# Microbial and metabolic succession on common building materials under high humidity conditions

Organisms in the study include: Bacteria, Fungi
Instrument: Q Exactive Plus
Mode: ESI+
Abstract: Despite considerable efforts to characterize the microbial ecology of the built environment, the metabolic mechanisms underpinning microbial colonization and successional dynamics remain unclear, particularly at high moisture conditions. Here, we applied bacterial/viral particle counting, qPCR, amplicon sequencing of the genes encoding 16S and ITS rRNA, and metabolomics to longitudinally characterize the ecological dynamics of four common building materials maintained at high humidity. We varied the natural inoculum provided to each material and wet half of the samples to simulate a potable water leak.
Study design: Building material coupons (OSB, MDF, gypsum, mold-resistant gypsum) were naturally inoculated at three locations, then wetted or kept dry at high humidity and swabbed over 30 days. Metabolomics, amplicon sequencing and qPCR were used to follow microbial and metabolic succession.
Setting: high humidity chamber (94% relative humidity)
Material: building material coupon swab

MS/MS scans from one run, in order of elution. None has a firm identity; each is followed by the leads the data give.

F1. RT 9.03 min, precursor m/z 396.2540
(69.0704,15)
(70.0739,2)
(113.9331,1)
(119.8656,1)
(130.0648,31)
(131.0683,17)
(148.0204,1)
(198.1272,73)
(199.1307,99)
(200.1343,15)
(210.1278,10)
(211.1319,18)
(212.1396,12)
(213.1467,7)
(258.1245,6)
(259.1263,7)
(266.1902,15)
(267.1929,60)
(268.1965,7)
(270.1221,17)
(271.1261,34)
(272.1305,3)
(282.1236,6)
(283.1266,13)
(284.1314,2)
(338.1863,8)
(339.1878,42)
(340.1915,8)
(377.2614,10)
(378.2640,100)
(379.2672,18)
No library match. No confident formula. Fragments with one fitting formula: 130.0648 C9H8N+, 69.0704 C5H9+. Commonly read as 130.0648 (indole methylene), though other structures fit.

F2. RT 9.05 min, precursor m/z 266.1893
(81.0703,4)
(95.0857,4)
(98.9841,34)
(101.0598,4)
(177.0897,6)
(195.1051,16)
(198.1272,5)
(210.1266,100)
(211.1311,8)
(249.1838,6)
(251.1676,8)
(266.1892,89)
C19H24N+; most likely C19H23N as [M+H]+. No structure assigned. (p = 0.87).
Peak assignments: 266.1892 precursor; 210.1266 C15H16N+ loss of C4H8; 198.1272 C14H16N+ loss of C5H8; 195.1051 C14H13N+•; 95.0857 C7H11+

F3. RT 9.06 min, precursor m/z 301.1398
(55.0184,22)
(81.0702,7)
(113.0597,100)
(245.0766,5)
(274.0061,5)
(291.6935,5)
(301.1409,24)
C16H22NaO4+; most likely C16H22O4 as [M+Na]+. No structure assigned. This scan alone may not settle the call. (p = 0.86).
Peak assignments: 301.1409 precursor; 245.0766 C12H14NaO4+ loss of C4H8; 113.0597 C6H9O2+; 81.0702 C6H9+; 55.0184 C3H3O+

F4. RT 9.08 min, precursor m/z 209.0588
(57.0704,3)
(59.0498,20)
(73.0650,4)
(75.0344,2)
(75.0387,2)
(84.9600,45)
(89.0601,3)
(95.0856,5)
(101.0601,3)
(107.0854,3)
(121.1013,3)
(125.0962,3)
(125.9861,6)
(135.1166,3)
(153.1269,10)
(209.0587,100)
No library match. No confident formula. Fragments with one fitting formula: 95.0856 C7H11+, 89.0601 C4H9O2+, 59.0498 C3H7O+, 57.0704 C4H9+.

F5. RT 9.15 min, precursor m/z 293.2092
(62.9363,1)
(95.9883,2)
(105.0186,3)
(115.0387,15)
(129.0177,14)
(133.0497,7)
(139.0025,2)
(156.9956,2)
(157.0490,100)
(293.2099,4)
Ion formula C18H29O3+; adduct and structure open. This scan alone may not settle the call. Some main peaks are unassigned, so the spectrum may be mixed.

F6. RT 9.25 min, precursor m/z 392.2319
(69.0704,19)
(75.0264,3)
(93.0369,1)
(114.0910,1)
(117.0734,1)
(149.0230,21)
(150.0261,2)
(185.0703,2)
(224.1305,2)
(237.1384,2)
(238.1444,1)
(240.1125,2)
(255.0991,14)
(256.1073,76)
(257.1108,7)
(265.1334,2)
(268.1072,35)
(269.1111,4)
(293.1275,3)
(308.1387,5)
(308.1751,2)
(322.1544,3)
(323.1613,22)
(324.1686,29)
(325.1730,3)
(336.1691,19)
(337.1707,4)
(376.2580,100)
C24H30N3O2+; most likely C24H29N3O2 as [M+H]+. No structure assigned. (p = 0.98).
Peak assignments: 336.1691 C20H22N3O2+ loss of C4H8; 324.1686 C19H22N3O2+ loss of C5H8; 323.1613 C19H21N3O2+•; 308.1387 C18H18N3O2+ loss of C6H12; 268.1072 C15H14N3O2+; 256.1073 C14H14N3O2+; 255.0991 C14H13N3O2+•; 69.0704 C5H9+
Candidates for C24H29N3O2 [M+H]+, with the chance of each: isoechinulin A, C=CC(C)(C)c1[nH]c2ccc(CC=C(C)C)cc2c1C=C1NC(=O)C(C)NC1=O: 0.10; Neoechinulin D, C=CC(C)(C)c1[nH]c2cc(CC=C(C)C)ccc2c1C=C1N=C(O)C(C)N=C1O: 0.04; none of these: 0.86

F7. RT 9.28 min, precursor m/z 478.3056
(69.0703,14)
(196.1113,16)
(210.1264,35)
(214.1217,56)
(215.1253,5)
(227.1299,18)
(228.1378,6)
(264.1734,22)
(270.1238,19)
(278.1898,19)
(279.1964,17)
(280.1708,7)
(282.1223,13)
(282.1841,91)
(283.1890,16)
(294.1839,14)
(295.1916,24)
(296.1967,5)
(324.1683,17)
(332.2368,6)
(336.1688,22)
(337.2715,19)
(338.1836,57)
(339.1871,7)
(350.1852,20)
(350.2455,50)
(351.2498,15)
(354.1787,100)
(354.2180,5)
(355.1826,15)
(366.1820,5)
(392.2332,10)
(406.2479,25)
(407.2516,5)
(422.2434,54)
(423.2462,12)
Tentatively 29-hydroxyechinulin, C=CC(C)(C)c1[nH]c2c(CC=C(C)CO)cc(CC=C(C)C)cc2c1CC1NC(=O)C(C)NC1=O or a related isomer (C29H39N3O3, [M+H]+). (p = 0.51).
Peak assignments: 422.2434 C25H32N3O3+ loss of C4H8; 406.2479 C25H32N3O2+ loss of C4H8O; 392.2332 C24H30N3O2+ loss of C5H10O; 366.1820 C21H24N3O3+; 354.2180 C21H28N3O2+; 354.1787 C20H24N3O3+; 350.1852 C21H24N3O2+; 338.1836 C20H24N3O2+; 336.1688 C20H22N3O2+; 332.2368 C24H30N+; 324.1683 C19H22N3O2+; 295.1916 C20H25NO+•; 294.1839 C20H24NO+; 282.1841 C19H24NO+; 282.1223 C16H16N3O2+; 280.1708 C19H22NO+; 279.1964 C17H27O3+; 278.1898 C20H24N+; 270.1238 C15H16N3O2+; 264.1734 C19H22N+; 228.1378 C15H18NO+; 227.1299 C15H17NO+•; 214.1217 C14H16NO+; 210.1264 C15H16N+; 196.1113 C14H14N+; 69.0703 C5H9+

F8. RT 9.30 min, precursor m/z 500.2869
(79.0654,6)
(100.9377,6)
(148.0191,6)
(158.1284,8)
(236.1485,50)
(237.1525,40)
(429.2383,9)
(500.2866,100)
C29H39N3NaO3+; most likely C29H39N3O3 as [M+Na]+. No structure assigned. This ion alone may not settle the call. (p = 0.89).
Peak assignments: 500.2866 precursor; 429.2383 C27H34NaO3+ loss of C2H5N3; 237.1525 C17H19N+•; 158.1284 C7H16N3O+

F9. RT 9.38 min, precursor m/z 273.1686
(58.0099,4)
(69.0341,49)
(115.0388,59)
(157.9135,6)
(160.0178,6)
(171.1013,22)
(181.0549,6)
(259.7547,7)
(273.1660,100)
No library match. Formula candidates: C14H25O5+ (62% of fragment height). Fragments with one fitting formula: 115.0388 C5H7O3+, 69.0341 C4H5O+.

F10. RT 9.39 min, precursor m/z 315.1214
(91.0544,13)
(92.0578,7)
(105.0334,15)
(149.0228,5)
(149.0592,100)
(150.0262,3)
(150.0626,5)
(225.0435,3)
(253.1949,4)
[M+H]+ of C18H18O5, probably Diethylene glycol dibenzoate, O=C(OCCOCCOC(=O)c1ccccc1)c1ccccc1. (p = 0.82).
Peak assignments: 149.0592 C9H9O2+ (*CCOC(=O)c1ccccc1); 149.0228 C8H5O3+; 105.0334 C7H5O+ benzoyl; 91.0544 C7H7+
Candidates for C18H18O5 [M+H]+, with the chance of each: Diethylene glycol dibenzoate, O=C(OCCOCCOC(=O)c1ccccc1)c1ccccc1: 0.82; none of these: 0.18

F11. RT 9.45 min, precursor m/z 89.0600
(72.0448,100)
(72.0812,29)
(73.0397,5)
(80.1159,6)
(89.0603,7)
Ion formula probably C4H9O2+. This scan alone may not settle the call. Some main peaks are unassigned, so the spectrum may be mixed.

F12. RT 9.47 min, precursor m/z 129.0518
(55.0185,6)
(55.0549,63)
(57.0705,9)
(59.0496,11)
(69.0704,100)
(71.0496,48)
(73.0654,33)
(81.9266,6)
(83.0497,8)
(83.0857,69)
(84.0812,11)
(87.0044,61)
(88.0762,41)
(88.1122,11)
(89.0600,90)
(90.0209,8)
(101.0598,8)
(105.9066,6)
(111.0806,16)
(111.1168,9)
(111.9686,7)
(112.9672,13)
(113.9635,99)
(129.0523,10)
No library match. No confident formula. Precursor loses C3H6 to 87.0044. Fragments with one fitting formula: 89.0600 C4H9O2+, 73.0654 C4H9O+, 59.0496 C3H7O+, 57.0705 C4H9+. Commonly read as 89.0600 (polyethylene glycol unit), though other structures fit.

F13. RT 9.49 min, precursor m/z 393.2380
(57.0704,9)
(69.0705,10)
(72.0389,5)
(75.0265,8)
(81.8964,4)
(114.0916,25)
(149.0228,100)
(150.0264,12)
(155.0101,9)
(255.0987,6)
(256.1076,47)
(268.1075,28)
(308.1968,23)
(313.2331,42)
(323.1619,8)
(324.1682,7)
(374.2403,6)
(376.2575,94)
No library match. No confident formula. Fragments with one fitting formula: 69.0705 C5H9+, 57.0704 C4H9+.

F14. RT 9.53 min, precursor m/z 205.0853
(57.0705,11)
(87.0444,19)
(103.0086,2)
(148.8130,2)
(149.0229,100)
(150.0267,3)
Tentatively Monobutyl phthalate, CCCCOC(=O)c1ccccc1C(=O)O (C12H14O4, [M+H-H2O]+). (p = 0.66).
Peak assignments: 149.0229 C8H5O3+ loss of C4H8; 87.0444 C4H7O2+; 57.0705 C4H9+
Candidates for C12H14O4 [M+H-H2O]+, with the chance of each: Monobutyl phthalate, CCCCOC(=O)c1ccccc1C(=O)O: 0.66; none of these: 0.34

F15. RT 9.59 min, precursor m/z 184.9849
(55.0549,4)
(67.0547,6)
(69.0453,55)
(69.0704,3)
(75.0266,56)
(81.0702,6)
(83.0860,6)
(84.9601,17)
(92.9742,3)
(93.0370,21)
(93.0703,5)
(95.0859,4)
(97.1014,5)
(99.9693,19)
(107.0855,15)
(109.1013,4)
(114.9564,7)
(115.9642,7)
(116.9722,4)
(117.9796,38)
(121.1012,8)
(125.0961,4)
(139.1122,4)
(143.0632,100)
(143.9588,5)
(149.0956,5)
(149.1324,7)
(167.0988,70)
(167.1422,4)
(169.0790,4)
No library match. No confident formula.

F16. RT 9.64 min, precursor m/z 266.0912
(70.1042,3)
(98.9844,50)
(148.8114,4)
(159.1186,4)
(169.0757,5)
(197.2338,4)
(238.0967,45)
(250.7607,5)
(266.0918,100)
Ion formula C15H12N3O2+; adduct and structure open. This scan alone may not settle the call.
